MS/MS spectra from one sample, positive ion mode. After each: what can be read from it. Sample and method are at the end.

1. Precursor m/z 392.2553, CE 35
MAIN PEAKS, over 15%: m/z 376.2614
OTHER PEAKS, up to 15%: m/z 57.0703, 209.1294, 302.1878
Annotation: Tentative composition C21H34N3O4+. It comes off at 66 s.

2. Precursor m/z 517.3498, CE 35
MAIN PEAKS, over 15%: m/z 147.0811 [C10H11O+], 517.3520 [precursor]
OTHER PEAKS, up to 15%: m/z 111.0810 [C7H11O+], 153.0916 [C9H13O2+], 165.0915 [C10H13O2+], 171.1023 [C9H15O3+], 335.1866, 353.1977
Annotation: Tentatively 3,6,9,12,15,18-Hexaoxadotriacontan-1-ol, CCCCCCCCCCCCCCOCCOCCOCCOCCOCCOCCO or a related isomer (C26H54O7, [M+K]+). Class: Organooxygen compounds. This ion alone may not settle the call. (p = 0.53). It comes off at 68 s.

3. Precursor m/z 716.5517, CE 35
MAIN PEAKS, over 15%: m/z 71.0860 [C5H11+], 85.1017 [C6H13+], 89.0602 [C4H9O2+], 133.0865 [C6H13O3+], 177.1129 [C8H17O4+], 699.5281 [C36H75O12+], 716.5550 [precursor]
OTHER PEAKS, up to 15%: m/z 57.0703 [C4H9+], 73.0653 [C4H9O+], 87.0445 [C4H7O2+], 117.0916 [C6H13O2+], 221.1393 [C10H21O5+], 285.2799 [C18H37O2+], 329.3064 [C20H41O3+]
Annotation: Tentatively CCCCCCCCCCCCCCOCCOCCOCCOCCOCCOCCOCCOCCOCCOCCOCCO or a related isomer (C36H74O12, [M+NH4]+). Class: Organooxygen compounds. (p = 0.55). It comes off at 69 s.
Possible structures for C36H74O12 [M+NH4]+ (probability): 0.55 CCCCCCCCCCCCCCOCCOCCOCCOCCOCCOCCOCCOCCOCCOCCOCCO; 0.45 something else

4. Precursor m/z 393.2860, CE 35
MAIN PEAKS, over 15%: m/z 376.2615 [C21H34N3O3+]
OTHER PEAKS, up to 15%: m/z 209.1297 [C11H17N2O2+], 292.2036 [C16H26N3O2+], 293.1876 [C16H25N2O3+], 302.1880 [C19H26O3+•]
Annotation: [M+NH4]+ of C21H33N3O3; best candidate, uncertain: CC(C)(C)C(=O)Nc1cc(NC(=O)C(C)(C)C)cc(NC(=O)C(C)(C)C)c1. (p = 0.66). It comes off at 65 s.
Possible structures for C21H33N3O3 [M+NH4]+ (probability): 0.66 CC(C)(C)C(=O)Nc1cc(NC(=O)C(C)(C)C)cc(NC(=O)C(C)(C)C)c1; 0.05 N-[3,5-bis(2-methylbutanoylamino)phenyl]-2-methylbutanamide, CCC(C)C(=O)Nc1cc(NC(=O)C(C)CC)cc(NC(=O)C(C)CC)c1; 0.29 something else

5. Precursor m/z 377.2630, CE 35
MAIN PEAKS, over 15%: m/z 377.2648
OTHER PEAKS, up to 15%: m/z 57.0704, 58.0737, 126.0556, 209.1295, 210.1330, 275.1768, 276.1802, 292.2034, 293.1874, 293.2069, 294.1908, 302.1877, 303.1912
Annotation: The ion is C21H34N3O3+. What was isolated is the M+1 isotope of that ion. It comes off at 65 s.

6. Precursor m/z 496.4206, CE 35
MAIN PEAKS, over 15%: m/z 71.0860 [C5H11+], 85.1017 [C6H13+], 89.0603, 133.0866, 177.1129, 283.1763 [C12H27O7+], 479.3963 [C26H55O7+]
OTHER PEAKS, up to 15%: m/z 57.0703 [C4H9+], 73.0653 [C4H9O+], 97.1017 [C7H13+], 285.2800, 329.3062
Annotation: Tentatively 3,6,9,12,15,18-Hexaoxadotriacontan-1-ol, CCCCCCCCCCCCCCOCCOCCOCCOCCOCCOCCO or a related isomer (C26H54O7, [M+NH4]+). (p = 0.57). It comes off at 66 s.
Possible structures for C26H54O7 [M+NH4]+ (probability): 0.57 3,6,9,12,15,18-Hexaoxadotriacontan-1-ol, CCCCCCCCCCCCCCOCCOCCOCCOCCOCCOCCO; 0.43 something else

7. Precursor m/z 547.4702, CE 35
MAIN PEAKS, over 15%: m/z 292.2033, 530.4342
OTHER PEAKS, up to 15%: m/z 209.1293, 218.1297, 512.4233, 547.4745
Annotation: The ion is C35H63O4+. This scan alone may not settle the call. The spectrum may be mixed. It comes off at 63 s.

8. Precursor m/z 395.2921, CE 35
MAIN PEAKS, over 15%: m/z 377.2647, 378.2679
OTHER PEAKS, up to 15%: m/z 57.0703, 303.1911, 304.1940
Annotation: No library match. No confident formula. Neutral losses: NH3 to 378.2679. It comes off at 65 s.

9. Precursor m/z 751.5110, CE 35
MAIN PEAKS, over 15%: m/z 376.2613 [C21H34N3O3+]
OTHER PEAKS, up to 15%: m/z 293.1874 [C16H25N2O3+], 302.1878 [C17H24N3O2+]
Annotation: Tentative composition C42H67N6O6+. Class: Benzene and substituted derivatives. (p = 0.81). It comes off at 65 s.

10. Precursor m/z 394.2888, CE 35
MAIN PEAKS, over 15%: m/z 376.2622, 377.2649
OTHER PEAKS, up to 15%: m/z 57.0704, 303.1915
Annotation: Tentative composition C21H37N4O3+. What was isolated is the M+1 isotope of that ion. It comes off at 65 s.

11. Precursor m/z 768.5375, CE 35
MAIN PEAKS, over 15%: m/z 376.2617 [C21H34N3O3+]
OTHER PEAKS, up to 15%: m/z 302.1884 [C17H24N3O2+], 393.2884 [C21H37N4O3+]
Annotation: [2M+NH4]+ of C21H33N3O3; best candidate, uncertain: CC(C)(C)C(=O)Nc1cc(NC(=O)C(C)(C)C)cc(NC(=O)C(C)(C)C)c1. This ion alone may not settle the call. (p = 0.55). It comes off at 65 s.

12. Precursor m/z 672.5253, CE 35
MAIN PEAKS, over 15%: m/z 71.0860 [C5H11+], 85.1016 [C6H13+], 89.0602 [C4H9O2+], 133.0865 [C6H13O3+], 177.1128 [C8H17O4+], 655.5018 [C34H71O11+], 672.5284 [precursor]
OTHER PEAKS, up to 15%: m/z 57.0703 [C4H9+], 73.0652 [C4H9O+], 87.0446 [C4H7O2+], 117.0915 [C6H13O2+], 285.2800 [C18H37O2+], 329.3065 [C20H41O3+], 459.2818 [C20H43O11+]
Annotation: Tentatively CCCCCCCCCCCCCCOCCOCCOCCOCCOCCOCCOCCOCCOCCOCCO or a related isomer (C34H70O11, [M+NH4]+). Class: Organooxygen compounds. (p = 0.58). It comes off at 68 s.
Possible structures for C34H70O11 [M+NH4]+ (probability): 0.58 CCCCCCCCCCCCCCOCCOCCOCCOCCOCCOCCOCCOCCOCCOCCO; 0.42 something else

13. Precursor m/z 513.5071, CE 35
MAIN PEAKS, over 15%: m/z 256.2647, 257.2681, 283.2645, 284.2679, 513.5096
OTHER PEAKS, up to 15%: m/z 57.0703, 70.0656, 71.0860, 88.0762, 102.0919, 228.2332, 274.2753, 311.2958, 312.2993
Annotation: Tentative composition C32H66NO3+. What was isolated is the M+1 isotope of that ion. (p = 0.73). It comes off at 63 s.

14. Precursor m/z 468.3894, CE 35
MAIN PEAKS, over 15%: m/z 57.0703 [C4H9+], 71.0859 [C5H11+], 85.1017 [C6H13+], 89.0602, 133.0865, 177.1128, 283.1762 [C12H27O7+], 451.3649 [C24H51O7+]
OTHER PEAKS, up to 15%: m/z 73.0653 [C4H9O+], 97.1014 [C7H13+], 257.2485 [C16H33O2+], 301.2755
Annotation: Tentatively Hexaethylene glycol monododecyl ether, CCCCCCCCCCCCOCCOCCOCCOCCOCCOCCO or a related isomer (C24H50O7, [M+NH4]+). (p = 0.57). It comes off at 69 s.
Possible structures for C24H50O7 [M+NH4]+ (probability): 0.57 Hexaethylene glycol monododecyl ether, CCCCCCCCCCCCOCCOCCOCCOCCOCCOCCO; 0.43 something else

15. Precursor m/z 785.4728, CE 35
MAIN PEAKS, over 15%: m/z 210.9776 [C3H9KO6P+], 376.2609 [C23H36O4+•], 377.2643, 785.4762 [precursor]
OTHER PEAKS, up to 15%: m/z 302.1874, 308.1983, 374.2455, 392.2558 [C23H36O5+•], 393.2591, 410.2227
Annotation: Tentative composition C40H75KO10P+. It comes off at 62 s.

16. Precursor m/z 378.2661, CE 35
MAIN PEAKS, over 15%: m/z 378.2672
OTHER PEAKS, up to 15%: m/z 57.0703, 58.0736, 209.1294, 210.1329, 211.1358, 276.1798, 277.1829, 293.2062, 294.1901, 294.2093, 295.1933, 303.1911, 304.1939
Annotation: [M+H]+ of C21H33N3O3; best candidate, uncertain: CC(C)(C)C(=O)Nc1cc(NC(=O)C(C)(C)C)cc(NC(=O)C(C)(C)C)c1. What was isolated is the M+2 isotope of that ion. (p = 0.62). It comes off at 67 s.

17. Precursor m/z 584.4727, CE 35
MAIN PEAKS, over 15%: m/z 71.0860 [C5H11+], 85.1017 [C6H13+], 89.0603 [C4H9O2+], 133.0865 [C6H13O3+], 177.1128 [C8H17O4+], 567.4490 [C30H63O9+]
OTHER PEAKS, up to 15%: m/z 57.0703 [C4H9+], 73.0652 [C4H9O+], 117.0916 [C6H13O2+], 221.1392 [C10H21O5+], 285.2799 [C18H37O2+], 329.3062, 371.2291 [C16H35O9+], 584.4759 [precursor]
Annotation: Tentatively CCCCCCCCCCCCCCOCCOCCOCCOCCOCCOCCOCCOCCO or a related isomer (C30H62O9, [M+NH4]+). (p = 0.69). It comes off at 67 s.
Possible structures for C30H62O9 [M+NH4]+ (probability): 0.69 CCCCCCCCCCCCCCOCCOCCOCCOCCOCCOCCOCCOCCO; 0.31 something else

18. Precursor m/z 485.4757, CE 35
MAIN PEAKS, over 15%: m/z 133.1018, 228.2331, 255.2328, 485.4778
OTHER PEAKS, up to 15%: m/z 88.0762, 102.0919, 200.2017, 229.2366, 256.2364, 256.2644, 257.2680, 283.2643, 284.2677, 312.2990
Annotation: Tentative composition C30H62NO3+. What was isolated is the M+1 isotope of that ion. (p = 0.74). It comes off at 64 s.

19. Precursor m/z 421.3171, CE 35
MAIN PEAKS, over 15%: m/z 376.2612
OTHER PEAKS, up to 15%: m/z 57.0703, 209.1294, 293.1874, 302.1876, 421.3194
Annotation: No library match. Candidate ion formulas, none certain: C23H41N4O3+ (score 0.66, explains 84%). The first would be C23H40N4O3 as [M+H]+. Under C23H41N4O3+: fragments: 376.2612 C21H34N3O3+, 293.1874 C16H25N2O3+, 209.1294 C11H17N2O2+, 57.0703 C4H9+. Neutral losses: C2H7N to 376.2612. It comes off at 66 s.

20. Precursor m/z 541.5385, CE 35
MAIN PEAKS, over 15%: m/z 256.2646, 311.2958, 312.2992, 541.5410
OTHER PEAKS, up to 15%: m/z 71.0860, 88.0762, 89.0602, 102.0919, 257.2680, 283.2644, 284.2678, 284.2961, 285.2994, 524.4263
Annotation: The ion is C34H70NO3+. What was isolated is the M+1 isotope of that ion. (p = 0.93). It comes off at 64 s.

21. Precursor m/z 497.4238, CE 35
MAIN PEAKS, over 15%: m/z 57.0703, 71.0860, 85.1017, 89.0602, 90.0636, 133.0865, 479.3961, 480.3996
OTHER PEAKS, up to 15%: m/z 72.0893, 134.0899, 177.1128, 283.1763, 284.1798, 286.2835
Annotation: Tentatively 3,6,9,12,15,18-Hexaoxadotriacontan-1-ol, CCCCCCCCCCCCCCOCCOCCOCCOCCOCCOCCO or a related isomer (C26H54O7, [M+NH4]+). What was isolated is the M+1 isotope of that ion. (p = 0.53). It comes off at 68 s.

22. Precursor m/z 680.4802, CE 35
MAIN PEAKS, over 15%: m/z 327.0794 [C18H16O4P+], 383.1422 [C22H24O4P+], 439.2050 [C26H32O4P+], 495.2679 [C30H40O4P+], 551.3307 [C34H48O4P+], 607.3939 [C38H56O4P+], 663.4567 [C42H64O4P+]
OTHER PEAKS, up to 15%: m/z 57.0703 [C4H9+ (piece *C(C)(C)C)], 147.0812 [C10H11O+], 523.4743
Annotation: [M+NH4]+ of C42H63O4P, probably Tris(2,4-di-tert-butylphenyl)phosphate, CC(C)(C)c1ccc(OP(=O)(Oc2ccc(C(C)(C)C)cc2C(C)(C)C)Oc2ccc(C(C)(C)C)cc2C(C)(C)C)c(C(C)(C)C)c1. (p = 0.84). It comes off at 62 s.
Possible structures for C42H63O4P [M+NH4]+ (probability): 0.84 Tris(2,4-di-tert-butylphenyl)phosphate, CC(C)(C)c1ccc(OP(=O)(Oc2ccc(C(C)(C)C)cc2C(C)(C)C)Oc2ccc(C(C)(C)C)cc2C(C)(C)C)c(C(C)(C)C)c1; 0.16 something else

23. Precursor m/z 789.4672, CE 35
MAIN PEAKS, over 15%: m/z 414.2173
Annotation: Tentative composition C42H66KN6O6+. This ion alone may not settle the call. (p = 0.78). It comes off at 66 s.

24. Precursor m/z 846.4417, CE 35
MAIN PEAKS, over 15%: m/z 119.0862 [C9H11+], 135.0812 [C9H11O+], 415.2134 [C24H31O6+]
OTHER PEAKS, up to 15%: m/z 69.0339 [C4H5O+], 107.0861 [C8H11+], 281.1396 [C15H21O5+]
Annotation: Tentative composition C48H64NO12+. This ion alone may not settle the call. (p = 0.58). It comes off at 68 s.

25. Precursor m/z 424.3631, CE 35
MAIN PEAKS, over 15%: m/z 57.0703 [C4H9+], 71.0859 [C5H11+], 85.1016 [C6H13+], 89.0602, 133.0865, 239.1498 [C10H23O6+], 407.3384 [C22H47O6+]
OTHER PEAKS, up to 15%: m/z 97.1015 [C7H13+], 177.1127, 257.2483
Annotation: Likely Laureth-5, CCCCCCCCCCCCOCCOCCOCCOCCOCCO or a close isomer (C22H46O6, [M+NH4]+). (p = 0.75). It comes off at 68 s.
Possible structures for C22H46O6 [M+NH4]+ (probability): 0.75 Laureth-5, CCCCCCCCCCCCOCCOCCOCCOCCOCCO; 0.25 something else

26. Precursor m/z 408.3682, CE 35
MAIN PEAKS, over 15%: m/z 57.0703 [C4H9+], 71.0860 [C5H11+], 85.1017 [C6H13+], 89.0602, 133.0865, 195.1234 [C8H19O5+], 391.2807, 391.3434 [C22H47O5+]
OTHER PEAKS, up to 15%: m/z 107.0708 [C4H11O3+], 151.0972 [C6H15O4+], 177.1128, 308.1980, 374.2457, 392.2557
Annotation: Tentatively 2-[2-[2-(2-tetradecoxyethoxy)ethoxy]ethoxy]ethanol, CCCCCCCCCCCCCCOCCOCCOCCOCCO or a related isomer (C22H46O5, [M+NH4]+). (p = 0.68). It comes off at 66 s.
Possible structures for C22H46O5 [M+NH4]+ (probability): 0.68 2-[2-[2-(2-tetradecoxyethoxy)ethoxy]ethoxy]ethanol, CCCCCCCCCCCCCCOCCOCCOCCOCCO; 0.32 something else

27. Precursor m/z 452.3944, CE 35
MAIN PEAKS, over 15%: m/z 71.0860 [C5H11+], 85.1017 [C6H13+], 89.0603, 133.0866, 239.1499 [C10H23O6+], 435.3700 [C24H51O6+]
OTHER PEAKS, up to 15%: m/z 57.0703 [C4H9+], 97.1018 [C7H13+], 177.1130, 285.2801
Annotation: Tentatively CCCCCCCCCCCCCCOCCOCCOCCOCCOCCO or a related isomer (C24H50O6, [M+NH4]+). (p = 0.55). It comes off at 66 s.
Possible structures for C24H50O6 [M+NH4]+ (probability): 0.55 CCCCCCCCCCCCCCOCCOCCOCCOCCOCCO; 0.45 something else

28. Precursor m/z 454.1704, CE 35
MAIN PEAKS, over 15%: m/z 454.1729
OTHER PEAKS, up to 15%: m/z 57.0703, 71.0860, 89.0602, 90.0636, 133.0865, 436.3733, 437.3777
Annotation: Tentative composition C24H30KO6+. What was isolated is the M+1 isotope of that ion. (p = 0.74). It comes off at 67 s.

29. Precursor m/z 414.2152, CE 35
MAIN PEAKS, over 15%: m/z 414.2173 [precursor]
OTHER PEAKS, up to 15%: m/z 107.0861 [C8H11+], 119.0862 [C9H11+], 135.0810 [C9H11O+]
Annotation: [M+K]+ of C21H33N3O3; best candidate, uncertain: CC(C)(C)C(=O)Nc1cc(NC(=O)C(C)(C)C)cc(NC(=O)C(C)(C)C)c1. Class: Benzene and substituted derivatives. This ion alone may not settle the call. (p = 0.61). It comes off at 64 s.

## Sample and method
Organism or sample type: Vibrio cholerae
MS platform: Thermo Fusion Orbitrap
Study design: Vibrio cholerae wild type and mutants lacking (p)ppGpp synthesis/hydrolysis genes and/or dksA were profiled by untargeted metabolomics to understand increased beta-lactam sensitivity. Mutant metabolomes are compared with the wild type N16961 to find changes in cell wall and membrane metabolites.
Method: hilic pos
Material: bacterial cells
Strain: N16961 background
This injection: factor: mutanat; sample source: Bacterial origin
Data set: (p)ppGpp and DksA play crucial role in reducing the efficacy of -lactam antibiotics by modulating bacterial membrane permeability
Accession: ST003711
